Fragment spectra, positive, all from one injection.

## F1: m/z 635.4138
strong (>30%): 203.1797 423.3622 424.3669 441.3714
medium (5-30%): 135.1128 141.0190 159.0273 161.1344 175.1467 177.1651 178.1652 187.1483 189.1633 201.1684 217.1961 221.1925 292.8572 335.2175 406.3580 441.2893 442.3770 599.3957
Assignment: Ion C36H59O9+, likely [M+H]+ of C36H58O9; structure open. Estimated probability 0.71. RT 315 s.
Fragment ions: 599.3957 = C36H55O7+ loss of 2 H2O; 441.3714 = C30H49O2+; 423.3622 = C30H47O+; 217.1961 = C16H25+; 203.1797 = C15H23+; 189.1633 = C14H21+; 187.1483 = C14H19+; 177.1651 = C13H21+; 141.0190 = C6H5O4+

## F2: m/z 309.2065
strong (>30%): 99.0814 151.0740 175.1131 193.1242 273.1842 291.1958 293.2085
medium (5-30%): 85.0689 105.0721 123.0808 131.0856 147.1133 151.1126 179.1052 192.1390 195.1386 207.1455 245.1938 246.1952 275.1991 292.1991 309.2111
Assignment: Tentatively the lipid FA 18:4;O2 (C18H28O4, [M+H]+). This scan alone may not settle the call. Estimated probability 0.54. RT 325 s.
Fragment ions: 291.1958 = C18H27O3+ loss of H2O; 273.1842 = C18H25O2+ loss of 2 H2O; 195.1386 = C12H19O2+; 175.1131 = C12H15O+; 151.1126 = C10H15O+; 131.0856 = C10H11+; 123.0808 = C8H11O+; 99.0814 = C6H11O+

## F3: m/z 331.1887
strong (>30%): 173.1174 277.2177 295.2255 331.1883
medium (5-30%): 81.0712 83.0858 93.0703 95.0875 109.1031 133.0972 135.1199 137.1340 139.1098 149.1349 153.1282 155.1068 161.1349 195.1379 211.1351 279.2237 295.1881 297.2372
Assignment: Ion formula probably C18H28NaO4+. This scan alone may not settle the call. RT 326 s.

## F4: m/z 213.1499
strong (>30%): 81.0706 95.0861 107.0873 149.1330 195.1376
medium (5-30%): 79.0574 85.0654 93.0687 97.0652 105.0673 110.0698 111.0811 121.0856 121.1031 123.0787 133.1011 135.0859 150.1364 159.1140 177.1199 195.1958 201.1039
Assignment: Ion C12H21O3+, likely [M+H]+ of C12H20O3; structure open. Estimated probability 0.71. RT 327 s.
Fragment ions: 195.1376 = C12H19O2+ loss of H2O; 149.1330 = C11H17+ loss of CH2O2 + H2O; 133.1011 = C10H13+ loss of C2H8O3; 121.0856 = C5H13O3+ loss of C7H8; 111.0811 = C7H11O+; 97.0652 = C6H9O+; 95.0861 = C7H11+; 85.0654 = C5H9O+; 81.0706 = C6H9+

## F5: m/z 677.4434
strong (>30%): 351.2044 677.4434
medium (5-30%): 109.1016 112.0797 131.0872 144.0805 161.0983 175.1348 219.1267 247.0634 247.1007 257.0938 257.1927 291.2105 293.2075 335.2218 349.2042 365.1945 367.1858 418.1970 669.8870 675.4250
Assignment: Fragments with one fitting formula: 144.0805 C10H10N+, 109.1016 C8H13+. RT 330 s.

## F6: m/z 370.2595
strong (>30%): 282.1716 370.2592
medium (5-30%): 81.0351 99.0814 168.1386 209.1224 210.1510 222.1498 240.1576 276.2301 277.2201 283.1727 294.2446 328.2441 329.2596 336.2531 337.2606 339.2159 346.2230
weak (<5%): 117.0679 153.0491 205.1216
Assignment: Ion formula probably C20H36NO5+. RT 332 s.

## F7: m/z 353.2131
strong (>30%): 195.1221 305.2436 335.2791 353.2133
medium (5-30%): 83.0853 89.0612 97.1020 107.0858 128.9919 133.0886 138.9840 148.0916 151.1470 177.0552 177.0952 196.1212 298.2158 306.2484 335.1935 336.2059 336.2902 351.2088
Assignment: Fragments with one fitting formula: 107.0858 C8H11+, 97.1020 C7H13+, 83.0853 C6H11+. RT 359 s.

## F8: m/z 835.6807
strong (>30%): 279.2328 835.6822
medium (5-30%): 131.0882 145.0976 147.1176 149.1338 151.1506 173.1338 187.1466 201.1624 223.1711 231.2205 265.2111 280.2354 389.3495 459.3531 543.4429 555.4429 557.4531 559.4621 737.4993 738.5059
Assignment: Fragments with one fitting formula: 173.1338 C13H17+, 149.1338 C11H17+, 147.1176 C11H15+. RT 360 s.

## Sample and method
Species: Homo sapiens
Instrument: maXis
Study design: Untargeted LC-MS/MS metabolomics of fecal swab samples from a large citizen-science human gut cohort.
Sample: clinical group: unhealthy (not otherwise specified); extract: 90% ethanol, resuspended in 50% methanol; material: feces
Data set: AmericanGut3K dataset
Tags: Fecal
